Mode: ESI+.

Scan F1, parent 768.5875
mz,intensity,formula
86.0987,76,
125.0021,72,
126.9599,90,
135.0024,79,
146.9791,109,
164.0114,70,C4H7NO4P+
164.1353,128,
166.1637,76,
184.0731,999,
185.0782,172,
186.0789,145,
245.1753,76,C13H25O4+
299.2578,96,C18H35O3+
310.2757,86,C19H36NO2+
340.2797,90,
349.1597,85,
358.1954,73,
362.9137,77,
480.8046,73,
488.7046,75,
495.1726,67,
537.1936,69,
561.5164,73,
622.8365,72,
626.0754,76,
627.5359,72,C41H71O4+
628.9537,87,
630.5447,80,C40H72NO4+
666.4738,109,
697.4796,72,
711.5225,92,
725.5542,115,
727.5699,76,
728.4978,72,
756.5340,75,
768.5769,181,
Annotation: Probably PC O-36:4, C44H82NO7P, as [M+H]+. (p = 0.74). RT 479 s.

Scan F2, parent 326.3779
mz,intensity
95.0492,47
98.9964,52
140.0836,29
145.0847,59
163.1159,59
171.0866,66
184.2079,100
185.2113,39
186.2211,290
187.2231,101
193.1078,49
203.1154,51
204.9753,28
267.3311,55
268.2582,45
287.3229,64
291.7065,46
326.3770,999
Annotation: Tentatively Didecyl-dimethylammonium, CCCCCCCCCC[N+](C)(C)CCCCCCCCCC or a related isomer (C22H48N, [M]+). RT 458 s.

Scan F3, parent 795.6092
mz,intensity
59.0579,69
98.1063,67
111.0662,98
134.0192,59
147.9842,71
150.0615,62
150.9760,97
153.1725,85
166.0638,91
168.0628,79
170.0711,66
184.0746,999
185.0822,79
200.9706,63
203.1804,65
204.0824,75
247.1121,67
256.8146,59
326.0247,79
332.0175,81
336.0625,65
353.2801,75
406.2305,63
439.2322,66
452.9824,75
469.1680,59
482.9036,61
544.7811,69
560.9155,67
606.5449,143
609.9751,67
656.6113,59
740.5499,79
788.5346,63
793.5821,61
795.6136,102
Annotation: A weak lead: PC O-38:5, C46H84NO7P, [M+H]+. What was isolated is the M+1 isotope of that ion. (p = 0.52). RT 456 s.

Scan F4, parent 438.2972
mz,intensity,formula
48.0707,120,
98.9856,119,
110.0775,115,
126.9756,94,
132.9879,66,
135.0429,78,C8H7O2+
137.0136,81,
140.0682,106,
142.0265,90,C2H9NO4P+
148.9119,71,
151.0200,73,
155.0135,80,
173.9584,119,
176.0649,67,
213.1028,110,
218.9138,89,
219.0962,96,
224.2459,108,
246.0945,66,
266.2831,999,C18H36N+
267.2896,236,
284.2944,430,C18H38NO+
284.3350,67,
286.2926,85,
290.9598,105,
307.2230,87,
317.0955,99,
321.2079,78,
327.1744,117,
365.2655,73,
372.1515,81,
390.0873,89,
397.2617,97,
419.1814,103,
419.2424,80,
420.2810,177,
Annotation: A weak lead: LPE O-16:1, C21H44NO6P, [M+H]+. (p = 0.57). RT 412 s.

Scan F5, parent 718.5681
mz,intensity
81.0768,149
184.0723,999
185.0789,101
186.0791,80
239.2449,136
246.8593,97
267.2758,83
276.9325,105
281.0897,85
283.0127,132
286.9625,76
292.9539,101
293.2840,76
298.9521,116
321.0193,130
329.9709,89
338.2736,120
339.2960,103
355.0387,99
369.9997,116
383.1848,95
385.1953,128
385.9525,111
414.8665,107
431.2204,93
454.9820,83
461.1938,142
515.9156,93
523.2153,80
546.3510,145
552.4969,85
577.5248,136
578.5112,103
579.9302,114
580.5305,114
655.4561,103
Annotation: Tentative composition C40H81NO7P+. This scan alone may not settle the call. RT 459 s.

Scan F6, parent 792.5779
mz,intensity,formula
45.9663,98,
83.0866,110,C6H11+
86.0977,245,
106.0461,92,
111.1193,142,
146.9884,103,
162.0512,122,
165.9743,105,
184.0741,999,
185.0766,185,
265.2487,92,
268.9781,94,
275.9739,115,
280.2670,90,
312.9640,98,
319.2159,106,C19H29NO3+•
336.1963,90,C22H26NO2+
341.2986,149,
366.1552,92,C18H24NO7+
377.2579,151,
431.9926,89,
520.5040,108,
540.1745,96,
590.5579,131,
603.5264,163,
604.5327,185,C38H70NO4+
605.5466,951,C39H73O4+
606.5514,385,
607.5558,160,
626.6530,98,
632.2688,89,
651.5276,110,
666.4745,98,C34H69NO9P+
726.5506,119,
769.4714,94,
789.5768,108,
Annotation: Likely formula C42H82NO10P ([M+H]+, ion C42H83NO10P+). Class: Glycerophospholipids. This scan alone may not settle the call. (p = 0.73). RT 480 s.

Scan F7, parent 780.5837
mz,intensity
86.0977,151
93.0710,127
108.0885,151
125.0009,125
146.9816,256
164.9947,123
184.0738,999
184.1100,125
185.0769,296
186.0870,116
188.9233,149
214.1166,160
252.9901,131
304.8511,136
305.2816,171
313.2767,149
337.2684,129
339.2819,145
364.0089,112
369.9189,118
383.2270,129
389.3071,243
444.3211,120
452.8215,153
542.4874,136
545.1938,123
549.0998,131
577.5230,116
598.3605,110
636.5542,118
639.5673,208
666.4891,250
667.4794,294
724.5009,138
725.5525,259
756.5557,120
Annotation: Tentative composition C45H83NO7P+. This scan alone may not settle the call. RT 477 s.

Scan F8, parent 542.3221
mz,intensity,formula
86.0969,312,C5H12N+
95.0860,124,C7H11+
116.0933,148,
119.0874,129,
124.9965,133,
129.0516,96,
131.0852,113,C10H11+
135.0038,131,
146.9839,148,C4H4O4P+
149.9933,148,
162.0486,111,
173.1335,129,C13H17+
184.0733,999,
185.0770,196,
189.1284,102,C13H17O+
195.0129,107,
203.1776,122,
206.9408,111,
207.9987,98,
218.0822,131,C12H12NO3+
244.8673,120,
255.9775,116,
269.2226,107,
275.2312,100,
280.9629,100,
286.1748,100,
295.2172,144,
298.1447,185,C18H20NO3+
309.9853,122,
313.0096,137,
337.2762,303,
378.9934,120,
402.0186,96,
423.9731,113,
457.2327,203,C23H38O7P+
459.9392,100,
Annotation: Tentative composition C28H49NO7P+. Class: Glycerophospholipids. (p = 0.75). RT 389 s.

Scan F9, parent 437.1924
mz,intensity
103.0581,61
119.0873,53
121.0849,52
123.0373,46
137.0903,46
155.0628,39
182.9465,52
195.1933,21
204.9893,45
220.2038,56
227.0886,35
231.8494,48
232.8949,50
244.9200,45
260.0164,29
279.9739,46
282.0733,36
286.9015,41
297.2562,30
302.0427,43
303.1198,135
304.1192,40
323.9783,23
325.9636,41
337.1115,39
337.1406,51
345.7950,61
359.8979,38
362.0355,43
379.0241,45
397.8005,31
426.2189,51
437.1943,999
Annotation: Tentative composition C24H30NaO6+. RT 362 s.

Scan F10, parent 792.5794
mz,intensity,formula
86.0940,146,
88.0398,176,C3H6NO2+
97.0989,103,
121.1025,99,
135.0076,101,
141.0309,125,C3H10O4P+
164.0132,99,
164.1507,113,
167.9804,99,
176.0676,103,
184.0726,999,
185.0772,212,
187.1054,121,
195.0157,109,C8H5NO5+•
207.9974,99,
220.0712,107,
221.1341,101,
267.2757,105,
339.2845,196,
339.3382,135,
352.2855,158,C21H38NO3+
374.8909,121,
444.8999,99,
473.3412,99,C26H50O5P+
484.1059,113,
546.3646,160,
579.2695,115,
589.5455,101,
604.2007,109,
605.5463,560,C39H73O4+
606.5502,204,
610.8152,101,
645.0287,103,
732.5118,115,
750.5374,109,
788.6226,117,
Annotation: Likely formula C42H82NO10P ([M+H]+, ion C42H83NO10P+). This scan alone may not settle the call. (p = 0.73). RT 458 s.

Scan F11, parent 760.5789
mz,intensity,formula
98.0985,60,
144.0735,60,
146.9759,69,
169.0719,96,
180.0596,61,
182.0926,80,
184.0372,73,C4H11NO5P+
184.0727,999,
185.0752,61,
186.0773,77,
204.0838,72,
225.9847,76,
262.2588,60,
264.2630,105,
265.2903,66,C19H37+
274.0931,161,
282.2838,76,
312.1519,61,
349.2229,60,
360.7848,60,
365.3148,76,
407.9391,60,
414.0648,90,
425.3823,90,
466.2146,74,
501.7056,66,
504.2245,60,
513.1240,62,
527.2422,62,
528.1783,64,
537.1339,85,
564.9434,66,
574.8712,66,
751.1581,66,
759.0624,72,
760.5867,183,C42H83NO8P+ (precursor)
Annotation: A weak lead: PC 34:1, C42H82NO8P, [M+H]+. This scan alone may not settle the call. (p = 0.68). RT 401 s.

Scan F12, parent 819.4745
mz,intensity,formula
134.0215,97,
166.0484,95,
168.0396,117,
184.0724,259,
185.0769,101,
204.0910,107,
235.0996,105,
256.8177,134,
291.2616,111,
318.0377,109,
321.1422,103,
325.2606,123,
330.1475,130,
333.1740,105,
362.9289,113,
370.9559,115,
421.2285,999,
422.2392,432,
431.3149,105,
443.2531,127,
462.9196,111,
490.8780,127,
509.3036,152,C21H51O9P2+
527.1508,121,
531.2574,101,
553.1741,107,
570.2097,99,
588.8535,111,
590.7749,101,
614.0618,105,
614.9291,144,
630.5451,130,
631.5676,97,
635.5116,97,C35H71O9+
702.3496,103,
760.5582,115,
Annotation: Tentatively Tri(butoxyethyl)phosphate, CCCCOCCOP(=O)(OCCOCCCC)OCCOCCCC or a related isomer (C18H39O7P, [2M+Na]+). Another ion of the same compound would help confirm this. (p = 0.57). RT 424 s.

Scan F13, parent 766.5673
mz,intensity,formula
86.0996,67,
120.9647,90,
121.0981,79,
135.0036,103,
163.8528,63,
184.0739,999,
184.2099,66,
185.0716,170,
186.0735,69,
220.0564,70,C4H15NO7P+
265.2678,83,
271.0752,67,
274.0946,70,
308.9432,79,
328.2864,99,C19H38NO3+
355.2145,78,
427.2047,74,
459.7176,87,
489.7820,63,
526.3318,78,C28H49NO6P+
533.2526,75,
543.4874,69,C33H68O3P+
550.6104,70,
557.2775,87,
562.5317,66,
577.5200,84,C37H69O4+
605.5360,87,
709.5116,83,C41H74O7P+
710.5257,66,
717.3967,72,
725.5411,90,
726.5035,133,
736.4498,75,
746.6158,72,
763.6041,70,
766.5601,104,
Annotation: Tentative composition C44H81NO7P+. This scan alone may not settle the call. (p = 0.71). RT 486 s.

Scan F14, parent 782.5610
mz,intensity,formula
60.9767,123,
86.0949,123,
95.0898,120,
146.9847,85,C4H4O4P+
149.1278,101,
165.1326,101,
168.0370,104,
184.0730,999,
185.0753,85,
204.0852,91,
218.9195,95,
232.9920,93,
265.2450,103,
270.1006,101,
314.0760,97,C11H18NNaO6P+
314.1147,85,
341.2852,91,C24H37O+
387.3006,122,
389.3174,133,
389.3454,137,
405.9980,99,
421.2350,99,
445.9317,97,
496.8417,108,
502.7925,108,
517.2614,112,
524.0745,99,
575.5241,93,
578.5229,99,
599.4824,179,
607.0573,91,
645.3312,89,
666.4671,89,
723.4644,99,
760.8816,112,
782.5674,154,C42H82NNaO8P+ (precursor)
Annotation: Tentative composition C42H82NNaO8P+. Another ion of the same compound would help confirm this. (p = 0.84). RT 423 s.

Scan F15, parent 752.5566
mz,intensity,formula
86.0939,161,
93.0767,136,
107.0863,136,C8H11+
109.0993,136,
120.0001,141,
129.0559,188,
140.0127,141,
146.9874,275,
159.1188,161,
164.0028,141,
184.0729,999,
185.0727,209,
224.0075,141,
279.2723,139,
280.2698,139,
289.2530,168,C20H33O+
308.3246,159,
316.2708,164,
337.2704,198,
361.2673,565,
361.3156,148,
362.2827,216,
362.3201,191,
363.2856,229,
371.0665,139,
392.2859,195,
499.8678,141,
542.4838,281,
570.4559,143,
613.5488,234,
614.5342,159,
614.5722,186,
666.4802,207,C42H67O4P+•
667.4844,184,C42H68O4P+
697.4656,145,
726.5778,204,
Annotation: Tentative composition C43H79NO7P+. Class: Glycerophospholipids. (p = 0.74). RT 501 s.

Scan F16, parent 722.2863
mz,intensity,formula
118.0871,83,
133.0599,84,
155.0800,110,
160.0429,245,
171.1485,99,
191.0879,92,
213.0764,117,C10H13O5+
248.0922,84,C13H14NO4+
253.1196,94,
258.1071,92,
268.1567,112,
268.8734,99,
274.0943,91,
283.1380,83,C11H23O8+
350.1184,104,C24H16NO2+
365.2119,118,C24H29O3+
372.0982,999,C23H16O5+•
372.1675,99,C17H26NO8+
373.1019,248,
374.0919,128,C11H20NO13+
415.2139,92,C24H31O6+
428.1291,96,
469.2622,84,C21H41O11+
545.3235,89,
552.9865,104,
585.2935,87,C29H45O12+
589.7842,108,
592.3021,102,
598.3261,105,
606.3174,86,
614.3438,86,
626.0848,92,
671.6873,108,
687.5032,83,
704.8852,102,
708.7168,96,
Annotation: Tentative composition C31H48NO18+. (p = 0.57). RT 220 s.

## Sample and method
Organism: Homo sapiens
MS platform: maXis
Sample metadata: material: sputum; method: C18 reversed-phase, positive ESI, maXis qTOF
Study: Cross Sectional CF Sputum Samples
Accession: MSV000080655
